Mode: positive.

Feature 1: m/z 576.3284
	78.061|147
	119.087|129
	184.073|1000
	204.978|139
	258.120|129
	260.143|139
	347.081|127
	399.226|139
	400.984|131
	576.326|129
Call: Best ion formula, uncertain: C28H51NO9P+. tR 313 s.

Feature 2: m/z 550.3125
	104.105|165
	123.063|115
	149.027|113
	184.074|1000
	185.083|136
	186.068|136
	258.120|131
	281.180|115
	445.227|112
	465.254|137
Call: Best ion formula, uncertain: C26H49NO9P+. This scan alone may not settle the call. tR 317 s.

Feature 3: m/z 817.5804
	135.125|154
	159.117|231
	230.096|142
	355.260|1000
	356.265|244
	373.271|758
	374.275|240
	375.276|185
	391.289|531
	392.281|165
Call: Composition C48H81O10+; not identified further. tR 318 s.

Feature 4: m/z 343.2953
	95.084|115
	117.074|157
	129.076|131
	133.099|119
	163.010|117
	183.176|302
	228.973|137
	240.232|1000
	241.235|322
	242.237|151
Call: Composition C19H39N2O3+; not identified further. tR 330 s.

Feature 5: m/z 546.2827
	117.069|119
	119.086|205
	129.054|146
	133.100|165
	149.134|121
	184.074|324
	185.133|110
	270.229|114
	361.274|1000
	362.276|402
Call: Best ion formula, uncertain: C26H45NO9P+. This scan alone may not settle the call. tR 386 s.

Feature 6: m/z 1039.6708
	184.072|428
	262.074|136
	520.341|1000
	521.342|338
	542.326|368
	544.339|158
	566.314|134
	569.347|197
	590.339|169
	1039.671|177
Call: Best ion formula, uncertain: C52H101N2O14P2+. Another ion of the same compound would help confirm this. Much of the strong signal is not assigned to this ion. tR 391 s.

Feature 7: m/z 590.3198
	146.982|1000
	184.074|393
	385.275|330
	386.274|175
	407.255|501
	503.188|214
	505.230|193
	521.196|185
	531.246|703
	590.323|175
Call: Neutral losses: C3H9N to 531.246. Main product ions: 531.246 C27H41NaO7P+, 385.275 C25H37O3+, 146.982 C2H5NaO4P+. Probably LPC 22:6, C30H50NO7P, as [M+Na]+. tR 391 s.

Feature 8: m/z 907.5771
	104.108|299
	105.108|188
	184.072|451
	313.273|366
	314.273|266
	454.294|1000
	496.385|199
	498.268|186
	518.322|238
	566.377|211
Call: Best ion formula, uncertain: C42H89N2O14P2+. This scan alone may not settle the call. tR 406 s.

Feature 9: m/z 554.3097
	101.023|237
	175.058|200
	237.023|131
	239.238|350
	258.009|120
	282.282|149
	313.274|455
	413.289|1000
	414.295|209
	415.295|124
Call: Neutral losses: C2H8NO4P to 413.289. A weak lead: PE 20:1;O2, C25H48NO10P, [M+H]+. tR 417 s.

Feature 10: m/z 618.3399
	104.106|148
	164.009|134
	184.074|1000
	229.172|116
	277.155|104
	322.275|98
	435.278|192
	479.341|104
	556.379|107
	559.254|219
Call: Main product ions: 322.275 C20H36NO2+, 277.155 C13H26O4P+, 104.106 C5H14NO+. A weak lead: PC 22:4;O2, C30H52NO10P, [M+H]+. tR 421 s.

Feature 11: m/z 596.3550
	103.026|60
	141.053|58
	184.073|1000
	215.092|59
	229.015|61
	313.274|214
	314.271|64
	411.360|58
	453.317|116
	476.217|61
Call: Best ion formula, uncertain: C28H55NO10P+. tR 424 s.

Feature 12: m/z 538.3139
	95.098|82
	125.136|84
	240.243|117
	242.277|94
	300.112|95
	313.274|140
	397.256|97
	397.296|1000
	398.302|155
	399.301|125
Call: Neutral losses: C2H8NO4P to 397.296. Main product ions: 399.301 C23H44O3P+, 397.296 C23H41O5+, 313.274 C19H37O3+. Best ion formula, uncertain: C25H49NO9P+. Class: Glycerophospholipids. tR 425 s.

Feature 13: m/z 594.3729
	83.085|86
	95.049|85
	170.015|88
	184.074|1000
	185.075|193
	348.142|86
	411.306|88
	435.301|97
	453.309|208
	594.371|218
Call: Best ion formula, uncertain: C29H57NO9P+. This scan alone may not settle the call. tR 425 s.

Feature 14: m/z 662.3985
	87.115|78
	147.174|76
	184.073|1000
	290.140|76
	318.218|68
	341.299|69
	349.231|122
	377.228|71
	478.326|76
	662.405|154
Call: Best ion formula, uncertain: C33H61NO10P+. This scan alone may not settle the call. tR 428 s.

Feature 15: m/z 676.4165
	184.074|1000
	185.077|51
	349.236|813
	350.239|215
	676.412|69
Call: A weak lead: PS 28:2, C34H62NO10P, [M+H]+. This scan alone may not settle the call. tR 433 s.

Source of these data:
Organism: Mus musculus
Acquired on: maXis
Run details: genotype: specific pathogen free; health: healthy; extract: ethanol-water (9:1); sex: female; method: extraction ethanol-water (9:1); C18 positive ESI
Project: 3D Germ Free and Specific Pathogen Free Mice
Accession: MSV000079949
